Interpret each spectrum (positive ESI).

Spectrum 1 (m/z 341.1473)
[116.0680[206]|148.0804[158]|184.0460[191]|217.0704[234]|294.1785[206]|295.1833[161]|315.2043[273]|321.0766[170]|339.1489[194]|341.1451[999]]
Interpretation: Best ion formula, uncertain: C17H22N2NaO4+. This ion alone may not settle the call. Retention 212 s.

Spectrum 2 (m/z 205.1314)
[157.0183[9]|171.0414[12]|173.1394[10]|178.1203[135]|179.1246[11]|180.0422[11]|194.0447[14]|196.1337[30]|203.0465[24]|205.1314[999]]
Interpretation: The ion is C10H18N2NaO+. This scan alone may not settle the call. (p = 0.93). Retention 201 s.
Peak formulas, by exact mass: m/z 205.1314 precursor; m/z 178.1203 C9H17NNaO+ (HCN lost)

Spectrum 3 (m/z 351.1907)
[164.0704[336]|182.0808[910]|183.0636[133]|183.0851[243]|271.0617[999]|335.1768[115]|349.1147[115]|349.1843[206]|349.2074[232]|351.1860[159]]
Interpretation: Best ion formula, uncertain: C18H27N2O5+. This scan alone may not settle the call. Retention 208 s.

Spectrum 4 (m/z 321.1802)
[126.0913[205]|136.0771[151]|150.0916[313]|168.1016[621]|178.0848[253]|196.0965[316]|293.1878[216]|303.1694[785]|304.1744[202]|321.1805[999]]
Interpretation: C17H25N2O4+; most likely C17H24N2O4 as [M+H]+. No structure assigned. This scan alone may not settle the call. (p = 0.90). Retention 224 s.
Peak formulas, by exact mass: m/z 321.1805 precursor; m/z 303.1694 C17H23N2O3+ (H2O lost); m/z 196.0965 C10H14NO3+ (C7H11NO lost); m/z 168.1016 C9H14NO2+ (C8H11NO2 lost); m/z 150.0916 C9H12NO+ (C8H13NO3 lost); m/z 126.0913 C7H12NO+ (C10H13NO3 lost)

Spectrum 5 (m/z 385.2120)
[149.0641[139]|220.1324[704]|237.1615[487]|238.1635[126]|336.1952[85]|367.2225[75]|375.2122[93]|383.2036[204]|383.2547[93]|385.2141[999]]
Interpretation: Best ion formula, uncertain: C22H29N2O4+. Retention 200 s.

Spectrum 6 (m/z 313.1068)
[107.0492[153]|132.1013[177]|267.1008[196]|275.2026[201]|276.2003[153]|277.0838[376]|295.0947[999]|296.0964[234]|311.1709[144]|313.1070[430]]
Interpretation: The ion is C18H17O5+. Retention 203 s.

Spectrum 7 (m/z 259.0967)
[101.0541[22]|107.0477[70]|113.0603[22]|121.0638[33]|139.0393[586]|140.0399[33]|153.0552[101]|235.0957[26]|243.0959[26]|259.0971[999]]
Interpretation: Best ion formula, uncertain: C15H15O4+. This scan alone may not settle the call. (p = 0.89). Retention 207 s.
Peak formulas, by exact mass: m/z 259.0971 precursor; m/z 153.0552 C8H9O3+ (C7H6O lost); m/z 139.0393 C7H7O3+ (C8H8O lost); m/z 121.0638 C8H9O+ (C7H6O3 lost)

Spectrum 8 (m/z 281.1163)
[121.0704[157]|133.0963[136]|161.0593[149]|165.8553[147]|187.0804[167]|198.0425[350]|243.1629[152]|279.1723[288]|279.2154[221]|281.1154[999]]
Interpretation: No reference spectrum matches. No formula scored well. Small ions: 133.0963 C5H13N2O2+. Retention 193 s.

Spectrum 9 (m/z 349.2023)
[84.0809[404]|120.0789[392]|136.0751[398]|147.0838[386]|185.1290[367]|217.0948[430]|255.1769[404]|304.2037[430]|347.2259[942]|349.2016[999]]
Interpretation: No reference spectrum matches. No formula scored well. Small ions: 84.0809 C5H10N+. Retention 194 s.

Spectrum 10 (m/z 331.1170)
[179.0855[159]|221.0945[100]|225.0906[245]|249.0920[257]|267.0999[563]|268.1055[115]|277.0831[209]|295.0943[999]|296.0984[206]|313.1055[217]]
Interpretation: Best ion formula, uncertain: C18H19O6+. This scan alone may not settle the call. Retention 202 s.

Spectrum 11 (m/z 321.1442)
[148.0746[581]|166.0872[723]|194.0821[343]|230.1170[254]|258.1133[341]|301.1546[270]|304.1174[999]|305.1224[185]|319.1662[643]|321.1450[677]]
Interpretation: The ion is C16H21N2O5+. This scan alone may not settle the call. Retention 216 s.

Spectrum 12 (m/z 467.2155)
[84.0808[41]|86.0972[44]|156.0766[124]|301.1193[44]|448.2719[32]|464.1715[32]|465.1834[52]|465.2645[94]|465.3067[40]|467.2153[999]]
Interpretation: Best ion formula, uncertain: C24H32N2NaO6+. This ion alone may not settle the call. Retention 203 s.

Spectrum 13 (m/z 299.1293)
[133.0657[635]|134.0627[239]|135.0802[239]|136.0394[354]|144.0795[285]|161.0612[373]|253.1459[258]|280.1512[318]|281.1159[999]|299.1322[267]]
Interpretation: The ion is C18H19O4+. This scan alone may not settle the call. Retention 193 s.

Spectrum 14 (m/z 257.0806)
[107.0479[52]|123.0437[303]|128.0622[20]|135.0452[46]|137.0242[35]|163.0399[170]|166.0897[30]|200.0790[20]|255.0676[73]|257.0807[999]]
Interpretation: [M+H]+ of C15H12O4; a weak lead is Dihydrodaidzein, O=C1c2ccc(O)cc2OCC1c1ccc(O)cc1 or something close to it. Retention 215 s.

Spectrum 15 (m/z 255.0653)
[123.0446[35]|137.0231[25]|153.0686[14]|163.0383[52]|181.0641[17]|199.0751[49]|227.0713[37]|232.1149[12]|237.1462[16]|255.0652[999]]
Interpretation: The ion is C15H11O4+. Retention 217 s.

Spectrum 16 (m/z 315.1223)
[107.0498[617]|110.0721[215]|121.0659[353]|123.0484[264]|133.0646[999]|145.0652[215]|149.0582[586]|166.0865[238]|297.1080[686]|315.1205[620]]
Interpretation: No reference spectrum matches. No formula scored well. Small ions: 166.0865 C9H12NO2+, 107.0498 C7H7O+. Retention 214 s.

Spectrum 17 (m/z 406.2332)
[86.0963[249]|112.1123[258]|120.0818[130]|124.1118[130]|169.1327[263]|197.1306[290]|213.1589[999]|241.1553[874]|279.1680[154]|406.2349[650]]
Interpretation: C21H32N3O5+; most likely C21H31N3O5 as [M+H]+. No structure assigned. Likely class: Carboxylic acids and derivatives. (p = 0.81). Retention 214 s.
Peak formulas, by exact mass: m/z 406.2349 precursor; m/z 241.1553 C12H21N2O3+ (C9H11NO2 lost); m/z 213.1589 C11H21N2O2+ (C10H11NO3 lost); m/z 169.1327 C9H17N2O+; m/z 124.1118 C8H14N+; m/z 112.1123 C7H14N+; m/z 86.0963 C5H12N+

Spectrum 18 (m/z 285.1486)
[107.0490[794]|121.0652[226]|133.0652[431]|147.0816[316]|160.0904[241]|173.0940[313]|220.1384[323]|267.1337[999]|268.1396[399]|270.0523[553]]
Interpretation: The ion is C18H21O3+. Retention 224 s.

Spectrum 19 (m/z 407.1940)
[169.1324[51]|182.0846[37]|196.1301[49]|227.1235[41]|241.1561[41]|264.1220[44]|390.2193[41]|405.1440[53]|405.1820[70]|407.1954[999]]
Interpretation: Best ion formula, uncertain: C22H28N2NaO4+. This ion alone may not settle the call. Retention 211 s.

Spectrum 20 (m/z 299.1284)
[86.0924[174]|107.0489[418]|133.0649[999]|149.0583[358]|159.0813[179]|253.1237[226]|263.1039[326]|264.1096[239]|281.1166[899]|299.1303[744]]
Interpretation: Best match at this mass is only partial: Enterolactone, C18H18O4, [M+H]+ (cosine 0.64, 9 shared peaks). No formula scored well. Precursor loses H2O to 281.1166, CH2O2 to 253.1237. Small ions: 107.0489 C7H7O+. Retention 215 s.

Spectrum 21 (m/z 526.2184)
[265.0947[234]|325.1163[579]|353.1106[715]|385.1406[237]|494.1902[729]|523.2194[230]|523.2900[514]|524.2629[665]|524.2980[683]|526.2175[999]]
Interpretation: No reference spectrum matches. No formula scored well. Precursor loses CH4O to 494.1902. Retention 196 s.

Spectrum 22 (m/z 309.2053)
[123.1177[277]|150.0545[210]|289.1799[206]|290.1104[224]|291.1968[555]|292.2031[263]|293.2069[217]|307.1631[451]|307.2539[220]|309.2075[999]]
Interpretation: Best ion formula, uncertain: C18H29O4+. Retention 209 s.

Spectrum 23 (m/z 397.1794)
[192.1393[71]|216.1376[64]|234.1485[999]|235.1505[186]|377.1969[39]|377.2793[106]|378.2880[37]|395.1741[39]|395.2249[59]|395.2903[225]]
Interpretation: Best ion formula, uncertain: C19H29N2O5S+. Likely class: Carboxylic acids and derivatives. This scan alone may not settle the call. (p = 0.79). Retention 198 s.
Peak formulas, by exact mass: m/z 234.1485 C14H20NO2+ (C5H9NO3S lost); m/z 216.1376 C14H18NO+ (C5H11NO4S lost)

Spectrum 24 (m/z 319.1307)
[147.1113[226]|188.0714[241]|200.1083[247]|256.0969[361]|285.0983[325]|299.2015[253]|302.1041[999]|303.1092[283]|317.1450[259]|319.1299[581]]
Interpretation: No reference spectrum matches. No formula scored well. Precursor loses NH3 to 302.1041. Retention 207 s.

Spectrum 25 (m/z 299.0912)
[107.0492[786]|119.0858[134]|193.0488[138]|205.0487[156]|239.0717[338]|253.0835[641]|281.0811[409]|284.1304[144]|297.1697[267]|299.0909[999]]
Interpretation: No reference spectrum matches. No formula scored well. Precursor loses H2O to 281.0811. Small ions: 119.0858 C9H11+, 107.0492 C7H7O+. Retention 205 s.

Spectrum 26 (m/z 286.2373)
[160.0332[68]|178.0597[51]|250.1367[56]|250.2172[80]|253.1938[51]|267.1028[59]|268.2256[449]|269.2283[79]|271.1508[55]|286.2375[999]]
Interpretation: The ion is C16H32NO3+. Retention 204 s.

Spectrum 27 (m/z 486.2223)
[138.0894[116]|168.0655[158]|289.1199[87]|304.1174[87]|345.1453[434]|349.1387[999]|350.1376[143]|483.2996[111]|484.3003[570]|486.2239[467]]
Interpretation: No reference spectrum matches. No formula scored well. Small ions: 168.0655 C8H10NO3+. Retention 221 s.

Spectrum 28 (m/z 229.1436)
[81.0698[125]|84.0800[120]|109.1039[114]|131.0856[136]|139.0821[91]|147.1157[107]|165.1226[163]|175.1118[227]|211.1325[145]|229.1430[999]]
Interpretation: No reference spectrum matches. No formula scored well. Precursor loses H2O to 211.1325, 3 H2O to 175.1118. Small ions: 81.0698 C6H9+. Retention 198 s.

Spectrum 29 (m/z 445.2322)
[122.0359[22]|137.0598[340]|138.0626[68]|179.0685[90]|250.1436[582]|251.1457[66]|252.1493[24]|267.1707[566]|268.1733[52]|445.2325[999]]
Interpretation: Tentatively JBIR-94, COc1cc(CCC(=O)NCCCCNC(=O)CCc2ccc(O)c(OC)c2)ccc1O (C24H32N2O6, [M+H]+). Likely class: Phenols. (p = 0.65). Retention 203 s.
Possible structures for C24H32N2O6 [M+H]+ (probability): JBIR-94, COc1cc(CCC(=O)NCCCCNC(=O)CCc2ccc(O)c(OC)c2)ccc1O 0.65; something else 0.35
Peak formulas, by exact mass: m/z 445.2325 precursor; m/z 267.1707 C14H23N2O3+ (C10H10O3 lost); m/z 250.1436 C14H20NO3+ (C10H13NO3 lost); m/z 137.0598 C8H9O2+

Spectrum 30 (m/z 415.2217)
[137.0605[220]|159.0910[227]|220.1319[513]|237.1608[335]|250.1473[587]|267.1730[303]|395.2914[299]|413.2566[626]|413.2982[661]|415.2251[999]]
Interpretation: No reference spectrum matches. No formula scored well. Small ions: 159.0910 C10H11N2+. Retention 199 s.

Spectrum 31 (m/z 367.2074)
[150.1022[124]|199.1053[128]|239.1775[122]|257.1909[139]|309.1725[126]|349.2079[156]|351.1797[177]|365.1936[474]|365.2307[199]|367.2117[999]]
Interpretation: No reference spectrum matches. No formula scored well. Small ions: 150.1022 C8H12N3+. Retention 208 s.

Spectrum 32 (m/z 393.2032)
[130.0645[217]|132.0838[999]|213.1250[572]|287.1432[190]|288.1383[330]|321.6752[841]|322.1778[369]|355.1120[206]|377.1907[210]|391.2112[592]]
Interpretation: Best ion formula, uncertain: C21H25N6O2+. Retention 218 s.

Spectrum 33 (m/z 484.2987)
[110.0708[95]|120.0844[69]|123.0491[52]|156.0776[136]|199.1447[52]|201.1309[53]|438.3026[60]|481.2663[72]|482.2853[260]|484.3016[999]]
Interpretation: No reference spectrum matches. No formula scored well. Small ions: 110.0708 C5H8N3+. Retention 208 s.

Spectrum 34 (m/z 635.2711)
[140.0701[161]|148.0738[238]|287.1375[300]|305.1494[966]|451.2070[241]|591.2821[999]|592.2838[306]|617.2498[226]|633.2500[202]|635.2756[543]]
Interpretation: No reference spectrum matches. No formula scored well. Precursor loses CO2 to 591.2821. Retention 206 s.

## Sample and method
Species: Mus musculus
Instrument: maXis
Preparation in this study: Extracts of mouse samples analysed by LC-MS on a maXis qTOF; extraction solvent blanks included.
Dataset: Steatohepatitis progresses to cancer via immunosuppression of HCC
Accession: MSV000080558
